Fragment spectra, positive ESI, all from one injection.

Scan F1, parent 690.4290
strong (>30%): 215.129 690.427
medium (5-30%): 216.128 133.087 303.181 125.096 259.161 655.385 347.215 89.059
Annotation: Tentative composition C31H64NO15+. Another ion of the same compound would help confirm this. RT 4.0 min.

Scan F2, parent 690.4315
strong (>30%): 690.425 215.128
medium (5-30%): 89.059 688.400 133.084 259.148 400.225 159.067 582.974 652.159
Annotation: By mass alone: 159.067 C8H7N4+, 89.059 C4H9O2+. Commonly read as 89.059 (polyethylene glycol unit), though other structures fit. RT 4.0 min.

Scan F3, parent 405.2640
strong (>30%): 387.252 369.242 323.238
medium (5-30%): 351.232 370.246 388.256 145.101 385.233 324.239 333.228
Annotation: Ion C24H37O5+, likely [M+H]+ of C24H36O5; structure open. Likely class: Steroids and steroid derivatives. Estimated probability 0.94. RT 4.0 min.
Peak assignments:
  387.252 = C24H35O4+
  369.242 = C24H33O3+
  351.232 = C24H31O2+
  323.238 = C23H31O+
  145.101 = C11H13+
Possible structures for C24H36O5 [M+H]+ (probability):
  19% 7beta-hydroxy-3,12-dioxo-5beta-cholan-24-oate, CC(CCC(=O)O)C1CCC2C3C(O)CC4CC(=O)CCC4(C)C3CC(=O)C12C
  5% 3alpha-Hydroxy-1,7-dioxo-5beta-cholan-24-oic Acid, CC(CCC(=O)O)C1CCC2C3C(=O)CC4CC(O)CC(=O)C4(C)C3CCC12C
  5% 6,7-diketolithocholic acid, CC(CCC(=O)O)C1CCC2C3C(=O)C(=O)C4CC(O)CCC4(C)C3CCC12C
  3% 2beta,3beta-Dihydroxy-6-oxo-5alpha-chol-7-en-24-oic acid, CC(CCC(=O)O)C1CCC2C3=CC(=O)C4CC(O)C(O)CC4(C)C3CCC21C
  68% something else

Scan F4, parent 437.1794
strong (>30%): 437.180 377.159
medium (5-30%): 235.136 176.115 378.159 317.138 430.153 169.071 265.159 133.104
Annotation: Tentative composition C20H30NaO9+. A better scan would help confirm this. RT 4.3 min.

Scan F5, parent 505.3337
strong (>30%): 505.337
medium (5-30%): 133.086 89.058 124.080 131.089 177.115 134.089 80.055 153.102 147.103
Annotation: By mass alone: 153.102 C8H13N2O+. RT 4.4 min.

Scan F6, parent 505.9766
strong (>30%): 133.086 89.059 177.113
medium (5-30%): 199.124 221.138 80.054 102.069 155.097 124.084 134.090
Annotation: Unknown. RT 3.8 min.

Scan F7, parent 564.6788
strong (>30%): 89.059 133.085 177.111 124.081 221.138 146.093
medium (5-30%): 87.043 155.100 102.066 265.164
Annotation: By mass alone: 102.066 C3H8N3O+, 89.059 C4H9O2+. Commonly read as 89.059 (polyethylene glycol unit), though other structures fit. RT 3.9 min.

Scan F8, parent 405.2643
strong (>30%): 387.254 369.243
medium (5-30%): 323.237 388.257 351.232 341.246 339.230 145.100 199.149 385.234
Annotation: Ion C24H37O5+, likely [M+H]+ of C24H36O5; structure open. A better scan would help confirm this. Estimated probability 0.76. RT 4.0 min.
Peak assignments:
  387.254 = C24H35O4+
  369.243 = C24H33O3+
  351.232 = C24H31O2+
  323.237 = C23H31O+
  199.149 = C15H19+
Possible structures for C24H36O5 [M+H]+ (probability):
  4% 3alpha,11-Dihydroxy-12-oxo-5beta-chol-9(11)-en-24-oic Acid, CC(CCC(=O)O)C1CCC2C3CCC4CC(O)CCC4(C)C3=C(O)C(=O)C12C
  4% 3alpha-Hydroxy-1,7-dioxo-5beta-cholan-24-oic Acid, CC(CCC(=O)O)C1CCC2C3C(=O)CC4CC(O)CC(=O)C4(C)C3CCC12C
  3% 2beta,3beta-Dihydroxy-6-oxo-5alpha-chol-7-en-24-oic acid, CC(CCC(=O)O)C1CCC2C3=CC(=O)C4CC(O)C(O)CC4(C)C3CCC21C
  89% something else

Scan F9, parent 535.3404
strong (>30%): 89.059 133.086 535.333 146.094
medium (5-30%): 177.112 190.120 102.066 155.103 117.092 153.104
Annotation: By mass alone: 117.092 C6H13O2+, 102.066 C3H8N3O+. RT 4.3 min.

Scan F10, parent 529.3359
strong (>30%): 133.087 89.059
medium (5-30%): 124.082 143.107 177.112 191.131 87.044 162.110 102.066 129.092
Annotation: By mass alone: 129.092 C7H13O2+, 102.066 C3H8N3O+, 89.059 C4H9O2+, 87.044 C4H7O2+. Commonly read as 89.059 (polyethylene glycol unit), though other structures fit. RT 4.3 min.

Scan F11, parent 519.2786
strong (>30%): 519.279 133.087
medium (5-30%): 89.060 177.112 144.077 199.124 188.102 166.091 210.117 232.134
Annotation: Tentative composition C25H43O11+. A better scan would help confirm this. RT 3.8 min.

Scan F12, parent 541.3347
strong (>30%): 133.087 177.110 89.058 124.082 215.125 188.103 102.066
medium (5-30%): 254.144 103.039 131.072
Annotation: By mass alone: 103.039 C4H7O3+, 102.066 C3H8N3O+. RT 3.9 min.

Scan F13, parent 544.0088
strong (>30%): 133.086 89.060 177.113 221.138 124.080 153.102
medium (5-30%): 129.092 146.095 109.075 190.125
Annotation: By mass alone: 89.060 C4H9O2+. Commonly read as 89.060 (polyethylene glycol unit), though other structures fit. RT 4.4 min.

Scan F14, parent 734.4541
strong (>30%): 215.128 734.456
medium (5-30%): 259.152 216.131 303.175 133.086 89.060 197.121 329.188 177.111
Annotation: Ion C33H68NO16+, likely [M+NH4]+ of C33H64O16; structure open. A better scan would help confirm this. Estimated probability 0.88. RT 4.0 min.
Peak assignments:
  734.456 = C33H68NO16+ (precursor)
  303.175 = C22H23O+
  215.128 = C11H19O4+
  89.060 = C4H9O2+
Possible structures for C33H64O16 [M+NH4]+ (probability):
  16% O=C(O)CCCCCCCC(=O)OCCOCCOCCOCCOCCOCCOCCOCCOCCOCCOCCOCCO (in silico)
  84% something else

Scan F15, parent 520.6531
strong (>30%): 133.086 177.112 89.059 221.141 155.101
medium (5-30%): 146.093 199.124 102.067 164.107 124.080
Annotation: By mass alone: 89.059 C4H9O2+. Commonly read as 89.059 (polyethylene glycol unit), though other structures fit. RT 3.8 min.

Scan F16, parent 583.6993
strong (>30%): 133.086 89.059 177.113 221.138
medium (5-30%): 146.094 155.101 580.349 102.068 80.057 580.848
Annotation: By mass alone: 89.059 C4H9O2+. Commonly read as 89.059 (polyethylene glycol unit), though other structures fit. RT 4.3 min.

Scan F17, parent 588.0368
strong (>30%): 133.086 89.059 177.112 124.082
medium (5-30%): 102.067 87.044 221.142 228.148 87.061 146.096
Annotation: By mass alone: 146.096 C10H12N+, 87.044 C4H7O2+. RT 4.4 min.

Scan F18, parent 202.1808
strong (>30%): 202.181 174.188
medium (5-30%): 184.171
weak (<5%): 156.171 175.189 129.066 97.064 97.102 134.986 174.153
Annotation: Composition C11H24NO2+; not identified further. A better scan would help confirm this. RT 4.4 min.

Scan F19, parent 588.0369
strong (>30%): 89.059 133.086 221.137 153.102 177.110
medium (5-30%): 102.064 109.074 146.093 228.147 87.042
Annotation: By mass alone: 153.102 C8H13N2O+, 89.059 C4H9O2+. Commonly read as 89.059 (polyethylene glycol unit), though other structures fit. RT 4.4 min.

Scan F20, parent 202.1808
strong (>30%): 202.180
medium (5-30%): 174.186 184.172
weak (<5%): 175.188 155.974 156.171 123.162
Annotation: Ion C11H24NO2+, likely [M+H]+ of C11H23NO2; structure open. A better scan would help confirm this. Estimated probability 0.82. RT 4.4 min.
Peak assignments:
  202.180 = C11H24NO2+ (precursor)
  174.186 = C10H24NO+

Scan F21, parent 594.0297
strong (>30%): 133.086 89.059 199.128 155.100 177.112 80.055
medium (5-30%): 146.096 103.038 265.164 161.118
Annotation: By mass alone: 161.118 C8H17O3+, 146.096 C10H12N+, 89.059 C4H9O2+. Commonly read as 89.059 (polyethylene glycol unit), though other structures fit. RT 4.0 min.

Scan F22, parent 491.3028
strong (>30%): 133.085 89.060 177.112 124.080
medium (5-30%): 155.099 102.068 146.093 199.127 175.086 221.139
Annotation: Tentative composition C28H43O7+. Another ion of the same compound would help confirm this. Estimated probability 0.56. RT 3.8 min.

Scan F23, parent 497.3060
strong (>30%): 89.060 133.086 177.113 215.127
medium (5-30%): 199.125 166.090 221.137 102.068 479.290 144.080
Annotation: By mass alone: 89.060 C4H9O2+. Commonly read as 89.060 (polyethylene glycol unit), though other structures fit. RT 3.8 min.

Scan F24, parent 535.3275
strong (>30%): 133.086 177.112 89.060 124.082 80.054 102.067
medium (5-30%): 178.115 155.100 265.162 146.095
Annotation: Tentative composition C30H47O8+. A better scan would help confirm this. Estimated probability 0.76. RT 3.9 min.

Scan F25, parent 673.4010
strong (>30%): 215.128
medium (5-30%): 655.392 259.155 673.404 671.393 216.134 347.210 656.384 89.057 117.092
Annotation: Tentative composition C31H61O15+. A better scan would help confirm this. Estimated probability 0.81. RT 4.0 min.
Peak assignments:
  673.404 = C31H61O15+ (precursor)
  655.392 = C31H59O14+
  259.155 = C13H23O5+
  215.128 = C11H19O4+
Possible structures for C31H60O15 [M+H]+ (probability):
  10% C#CCOCCOCCOCCOCCOCCOCCOCCOCCOCCOCCOCCOCCOCCOCCO
  90% something else

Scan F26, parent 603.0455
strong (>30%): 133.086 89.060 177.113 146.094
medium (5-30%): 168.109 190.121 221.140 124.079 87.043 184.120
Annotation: By mass alone: 89.060 C4H9O2+. Commonly read as 89.060 (polyethylene glycol unit), though other structures fit. RT 4.4 min.

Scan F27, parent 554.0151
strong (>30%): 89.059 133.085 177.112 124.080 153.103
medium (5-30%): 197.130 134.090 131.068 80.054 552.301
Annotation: Not annotated. RT 4.3 min.

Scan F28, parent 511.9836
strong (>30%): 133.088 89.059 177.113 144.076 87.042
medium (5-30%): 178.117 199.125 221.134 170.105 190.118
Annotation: By mass alone: 144.076 C5H10N3O2+, 89.059 C4H9O2+. Commonly read as 89.059 (polyethylene glycol unit), though other structures fit. RT 3.8 min.

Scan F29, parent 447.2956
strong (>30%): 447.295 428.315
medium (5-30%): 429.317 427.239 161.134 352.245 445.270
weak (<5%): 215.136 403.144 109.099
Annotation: Not annotated. RT 4.1 min.

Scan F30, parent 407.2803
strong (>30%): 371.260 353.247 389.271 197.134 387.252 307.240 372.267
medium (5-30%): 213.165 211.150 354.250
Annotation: Composition C24H39O5+; not identified further. RT 4.0 min.

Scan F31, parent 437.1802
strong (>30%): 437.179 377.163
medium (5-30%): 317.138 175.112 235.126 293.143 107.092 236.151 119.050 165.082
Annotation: Tentative composition C20H30NaO9+. A better scan would help confirm this. RT 4.3 min.

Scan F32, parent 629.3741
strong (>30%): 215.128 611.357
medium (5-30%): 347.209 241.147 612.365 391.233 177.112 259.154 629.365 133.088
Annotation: Ion C29H57O14+, likely [M+H]+ of C29H56O14; structure open. A better scan would help confirm this. Estimated probability 0.75. RT 3.9 min.
Peak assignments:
  391.233 = C19H35O8+
  259.154 = C13H23O5+
  215.128 = C11H19O4+
Possible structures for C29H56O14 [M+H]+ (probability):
  35% C#CCOCCOCCOCCOCCOCCOCCOCCOCCOCCOCCOCCOCCOCCO
  65% something else

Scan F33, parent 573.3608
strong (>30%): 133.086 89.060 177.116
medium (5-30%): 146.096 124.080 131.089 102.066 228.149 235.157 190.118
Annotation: By mass alone: 102.066 C3H8N3O+, 89.060 C4H9O2+. Commonly read as 89.060 (polyethylene glycol unit), though other structures fit. RT 4.4 min.

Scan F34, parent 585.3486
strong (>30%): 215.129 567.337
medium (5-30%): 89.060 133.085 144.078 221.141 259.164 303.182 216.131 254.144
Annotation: Ion C27H53O13+, likely [M+H]+ of C27H52O13; structure open. A better scan would help confirm this. Estimated probability 0.73. RT 3.9 min.
Peak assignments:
  567.337 = C27H51O12+
  215.129 = C11H19O4+
  89.060 = C4H9O2+
Possible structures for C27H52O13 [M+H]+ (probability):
  7% O=C(O)CCCCCCCC(=O)OCCOCCOCCOCCOCCOCCOCCOCCOCCO (in silico)
  5% C#CCOCCOCCOCCOCCOCCOCCOCCOCCOCCOCCOCCOCCO
  88% something else

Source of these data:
Species: Homo sapiens
MS platform: maXis impact HD
Study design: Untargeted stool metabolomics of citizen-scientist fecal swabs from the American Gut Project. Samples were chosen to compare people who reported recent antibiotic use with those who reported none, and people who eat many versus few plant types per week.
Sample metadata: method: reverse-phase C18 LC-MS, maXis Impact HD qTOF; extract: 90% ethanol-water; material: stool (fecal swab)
Dataset: American Gut Phase 1 - Metabolomics
Repository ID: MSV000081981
